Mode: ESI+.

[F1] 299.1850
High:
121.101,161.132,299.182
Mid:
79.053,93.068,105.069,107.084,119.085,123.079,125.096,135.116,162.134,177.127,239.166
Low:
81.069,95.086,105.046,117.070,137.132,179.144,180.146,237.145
Likely formula C16H26O5 ([M+H]+, ion C16H27O5+). Observed at 3.6 min.
Fragment ions: m/z 79.053 C6H7+; m/z 81.069 C6H9+; m/z 95.086 C7H11+; m/z 105.069 C8H9+; m/z 107.084 C8H11+; m/z 117.070 C9H9+; m/z 119.085 C9H11+; m/z 121.101 C9H13+; m/z 125.096 C8H13O+; m/z 135.116 C10H15+; m/z 137.132 C10H17+; m/z 161.132 C12H17+; m/z 177.127 C12H17O+; m/z 299.182 C16H27O5+ (precursor)

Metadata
Organism or sample type: Homo sapiens
Acquired on: maXis
Study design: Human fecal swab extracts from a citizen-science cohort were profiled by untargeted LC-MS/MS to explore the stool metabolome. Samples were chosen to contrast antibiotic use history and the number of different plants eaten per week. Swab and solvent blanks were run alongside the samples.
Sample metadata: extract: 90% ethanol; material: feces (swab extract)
Data set: AMG 500 09202016
